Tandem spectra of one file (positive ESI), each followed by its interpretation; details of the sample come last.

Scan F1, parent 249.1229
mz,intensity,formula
188.093,100,
216.089,74,C12H12N2O2+•
187.086,56,C11H11N2O+ (loss of C2H6O2)
203.118,51,C12H15N2O+ (loss of CH2O2)
231.113,29,C13H15N2O2+ (loss of H2O)
215.082,26,C12H11N2O2+ (loss of CH6O)
172.076,22,C11H10NO+ (loss of C2H7NO2)
186.043,22,
189.098,14,
176.105,13,
187.050,11,C10H7N2O2+ (loss of C3H10O)
160.112,10,C11H14N+ (loss of C2H3NO3)
174.077,10,
249.122,10,C13H17N2O3+ precursor
201.102,10,C12H13N2O+ (loss of CH4O2)
163.089,9,
233.089,8,
160.098,7,
175.124,7,
161.088,7,
158.096,7,C11H12N+ (loss of C2H5NO3)
233.129,7,
158.059,7,C10H8NO+ (loss of C3H9NO2)
202.110,6,
187.123,6,C12H15N2+ (loss of CH2O3)
215.116,6,
169.938,6,
217.091,6,
Assignment: Ion C13H17N2O3+, likely [M+H]+ of C13H16N2O3; structure open. Retention 2.1 min.
Chance of each structure for C13H16N2O3 [M+H]+: Cc1c(CO)c2c(n1C)C(=O)C=C(N(C)C)C2=O (18%); none of these (82%)

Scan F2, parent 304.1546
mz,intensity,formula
182.117,100,C10H16NO2+
150.091,26,C9H12NO+
183.122,12,
151.074,8,
287.051,7,
169.016,5,
154.085,5,C8H12NO2+
285.041,5,
286.043,3,
304.155,3,C17H22NO4+ precursor
302.211,3,
174.093,3,
153.090,3,
151.092,2,
146.100,2,
172.116,2,
232.134,2,
260.126,2,
257.043,2,
Assignment: [M+H]+ of C17H21NO4; best candidate, uncertain: Cocaine, COC(=O)C1C(OC(=O)c2ccccc2)CC2CCC1N2C. A better scan would help confirm this. Retention 3.9 min.
Chance of each structure for C17H21NO4 [M+H]+: Cocaine, COC(=O)C1C(OC(=O)c2ccccc2)CC2CCC1N2C (52%); CCOC(=O)C1C2CCC(CC1OC(=O)c1ccccc1)N2 (30%); none of these (18%)

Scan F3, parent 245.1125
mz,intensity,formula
186.099,100,
150.078,51,C8H10N2O+•
184.084,40,C8H12N2O3+•
163.087,21,C9H11N2O+ (loss of CH6O4)
151.086,19,C8H11N2O+ (loss of C2H6O4)
155.080,11,
149.070,11,
153.065,10,
158.080,10,
209.092,9,C10H13N2O3+ (loss of 2 H2O)
169.072,9,
245.113,9,C10H17N2O5+ precursor
187.102,9,
183.075,8,
168.088,8,
148.063,7,
166.073,7,
168.063,7,
185.090,7,
165.064,6,
230.089,6,
155.056,5,
199.108,5,C9H15N2O3+ (loss of CH2O2)
157.070,4,
194.069,4,
167.080,4,
169.093,3,
197.090,3,
Assignment: [M+H]+ of C10H16N2O5, probably Palythine, COC1=C(NCC(=O)O)CC(O)(CO)CC1=N. A better scan would help confirm this. Retention 0.7 min.
Chance of each structure for C10H16N2O5 [M+H]+: Palythine, COC1=C(NCC(=O)O)CC(O)(CO)CC1=N (71%); none of these (29%)

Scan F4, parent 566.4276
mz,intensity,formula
566.426,100,C30H56N5O5+ precursor
548.415,45,C30H54N5O4+ (loss of H2O)
549.419,19,
322.248,13,C18H32N3O2+
435.334,12,C24H43N4O3+
209.164,9,C12H21N2O+
453.346,6,
227.174,5,
451.164,4,
301.070,4,
549.199,4,
239.093,4,C13H11N4O+
199.059,4,C9H11O5+
228.159,4,C12H22NO3+
376.109,4,
498.194,4,
219.146,4,C8H19N4O3+
309.110,4,
505.174,4,
437.156,3,
249.113,3,
261.078,3,
159.065,3,C7H11O4+
436.326,3,
223.076,3,C15H11O2+
381.134,3,
337.142,3,
377.136,3,
Assignment: Ion C30H56N5O5+, likely [M+H]+ of C30H55N5O5; structure open. A better scan would help confirm this. Retention 3.8 min.
Chance of each structure for C30H55N5O5 [M+H]+: O=C1CCCCCNC(=O)CCCCCNC(=O)CCCCCNC(=O)CCCCCNC(=O)CCCCCN1 (32%); none of these (68%)

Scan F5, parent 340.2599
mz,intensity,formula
209.164,100,C12H21N2O+
227.175,30,C12H23N2O2+
322.249,17,C18H32N3O2+ (loss of H2O)
340.260,16,C18H34N3O3+ precursor
226.191,13,C12H24N3O+
210.168,10,
228.160,5,C12H22NO3+
228.177,4,
323.251,4,
145.100,2,
210.148,2,
175.075,2,
147.079,2,
Assignment: [M+H]+ of C18H33N3O3; best candidate, uncertain: O=C1CCCCCNC(=O)CCCCCNC(=O)CCCCCN1. Retention 2.8 min.
Chance of each structure for C18H33N3O3 [M+H]+: O=C1CCCCCNC(=O)CCCCCNC(=O)CCCCCN1 (63%); none of these (37%)

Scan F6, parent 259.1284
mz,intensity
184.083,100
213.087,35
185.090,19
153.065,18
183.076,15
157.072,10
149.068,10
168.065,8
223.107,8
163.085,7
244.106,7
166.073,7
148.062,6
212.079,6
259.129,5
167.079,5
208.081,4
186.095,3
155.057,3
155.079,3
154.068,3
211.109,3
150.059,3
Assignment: Losses from the precursor: C2H6O to 213.087. By mass alone: 148.062 C6H6N5+. No confident formula. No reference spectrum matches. Retention 0.9 min.

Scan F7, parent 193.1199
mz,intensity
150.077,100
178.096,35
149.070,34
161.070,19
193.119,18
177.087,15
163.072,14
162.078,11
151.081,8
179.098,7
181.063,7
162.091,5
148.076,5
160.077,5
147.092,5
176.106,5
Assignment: Losses from the precursor: CH5N to 162.078. By mass alone: 162.078 C7H8N5+, 147.092 C9H11N2+. No confident formula. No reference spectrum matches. Retention 2.0 min.

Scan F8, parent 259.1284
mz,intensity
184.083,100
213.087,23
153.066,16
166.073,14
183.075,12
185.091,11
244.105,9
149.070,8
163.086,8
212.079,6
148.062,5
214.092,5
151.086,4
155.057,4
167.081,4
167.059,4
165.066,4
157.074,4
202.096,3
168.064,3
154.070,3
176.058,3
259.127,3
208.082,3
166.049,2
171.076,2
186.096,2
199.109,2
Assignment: Losses from the precursor: C2H6O to 213.087. By mass alone: 153.066 C7H9N2O2+. No confident formula. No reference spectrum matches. Retention 0.8 min.

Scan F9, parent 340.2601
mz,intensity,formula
209.164,100,C12H21N2O+
227.175,37,C12H23N2O2+
322.249,19,C18H32N3O2+ (loss of H2O)
340.260,15,C18H34N3O3+ precursor
210.167,13,
226.191,10,C12H24N3O+
228.159,5,
228.178,4,
208.180,4,C12H22N3+
323.251,4,
173.095,3,
157.100,2,
159.079,2,
Assignment: [M+H]+ of C18H33N3O3; best candidate, uncertain: O=C1CCCCCNC(=O)CCCCCNC(=O)CCCCCN1. Retention 2.8 min.
Chance of each structure for C18H33N3O3 [M+H]+: O=C1CCCCCNC(=O)CCCCCNC(=O)CCCCCN1 (63%); none of these (37%)

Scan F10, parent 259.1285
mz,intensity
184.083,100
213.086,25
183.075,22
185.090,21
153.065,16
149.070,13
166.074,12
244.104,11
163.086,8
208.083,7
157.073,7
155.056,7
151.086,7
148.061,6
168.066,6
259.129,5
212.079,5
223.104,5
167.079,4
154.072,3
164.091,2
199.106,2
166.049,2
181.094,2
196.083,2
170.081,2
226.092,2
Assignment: Losses from the precursor: C2H6O to 213.086. By mass alone: 168.066 C8H10NO3+. No confident formula. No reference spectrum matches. Retention 0.8 min.

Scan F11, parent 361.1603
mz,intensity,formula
269.113,100,C12H17N2O5+ (loss of C3H8O3)
361.161,42,C15H25N2O8+ precursor
296.100,32,C13H16N2O6+•
268.105,27,C12H16N2O5+•
270.117,23,
244.104,20,
256.103,19,C8H18NO8+
328.128,18,
315.118,17,C13H19N2O7+ (loss of C2H6O)
297.109,17,C13H17N2O6+ (loss of C2H8O2)
237.086,16,
317.137,12,
152.071,10,C8H10NO2+
185.091,10,C8H13N2O3+
186.099,10,
251.099,10,
239.102,10,C11H15N2O4+
184.083,10,C5H14NO6+
243.096,9,
187.101,9,
233.090,9,
301.145,9,
228.084,7,
346.135,7,
154.053,7,
190.965,7,
226.092,7,C7H16NO7+
255.098,7,C11H15N2O5+
Assignment: Ion C15H25N2O8+, likely [M+H]+ of C15H24N2O8; structure open. A better scan would help confirm this. Retention 1.0 min.

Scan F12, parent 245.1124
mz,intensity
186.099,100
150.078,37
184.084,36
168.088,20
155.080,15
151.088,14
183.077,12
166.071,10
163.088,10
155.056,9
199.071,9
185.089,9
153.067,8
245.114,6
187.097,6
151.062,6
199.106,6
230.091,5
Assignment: By mass alone: 168.088 C6H10N5O+, 151.062 C6H7N4O+. No confident formula. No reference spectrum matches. Retention 0.8 min.

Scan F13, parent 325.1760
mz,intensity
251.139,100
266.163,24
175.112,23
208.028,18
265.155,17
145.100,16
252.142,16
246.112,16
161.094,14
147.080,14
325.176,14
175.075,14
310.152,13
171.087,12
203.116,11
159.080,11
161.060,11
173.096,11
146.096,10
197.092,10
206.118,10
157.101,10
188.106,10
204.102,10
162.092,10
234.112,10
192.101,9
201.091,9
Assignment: Losses from the precursor: C2H4O2 to 265.155. By mass alone: 157.101 C12H13+, 146.096 C10H12N+. Formula candidates: C16H25N2O5+, score 0.21. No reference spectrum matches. Retention 2.7 min.

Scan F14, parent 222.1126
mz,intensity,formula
147.067,100,C9H9NO+•
161.082,60,
160.075,56,C10H10NO+ (loss of C2H6O2)
148.075,19,
163.086,14,
176.106,14,
149.022,12,
162.087,12,
160.111,11,C11H14N+ (loss of CH2O3)
146.059,9,C9H8NO+ (loss of C3H8O2)
177.111,8,
162.129,8,
204.101,8,
161.108,8,
146.097,7,C10H12N+ (loss of C2H4O3)
203.117,7,
164.143,6,
175.085,5,
150.089,5,
149.071,4,
154.076,4,
Assignment: Tentative composition C12H16NO3+. This spectrum alone may not be enough to confirm it. Retention 1.9 min.

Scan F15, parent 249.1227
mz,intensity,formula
189.103,100,C11H13N2O+ (loss of C2H4O2)
249.123,60,C13H17N2O3+ precursor
203.117,35,
188.094,17,C11H12N2O+•
230.119,13,
187.087,12,C11H11N2O+ (loss of C2H6O2)
163.086,12,C9H11N2O+ (loss of C4H6O2)
174.079,12,C10H10N2O+•
158.097,10,C11H12N+ (loss of C2H5NO3)
190.105,9,
160.110,9,
170.059,9,
173.071,9,C10H9N2O+ (loss of C3H8O2)
146.060,8,C9H8NO+
161.072,8,C9H9N2O+ (loss of C4H8O2)
191.078,7,
216.087,7,
176.071,7,C10H10NO2+ (loss of C3H7NO)
231.152,7,
190.121,7,
145.088,6,
174.130,6,
169.061,6,C7H9N2O3+ (loss of C6H8)
171.093,6,C11H11N2+ (loss of C2H6O3)
177.139,6,C11H17N2+ (loss of C2O3)
147.107,6,
230.082,6,
173.110,6,
Assignment: Ion C13H17N2O3+, likely [M+H]+ of C13H16N2O3; structure open. A better scan would help confirm this. Retention 1.8 min.

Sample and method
Source given for the study: environmental samples
Extract: PPL solid-phase extraction
Material: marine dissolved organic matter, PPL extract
Method: laboratory 10
Title: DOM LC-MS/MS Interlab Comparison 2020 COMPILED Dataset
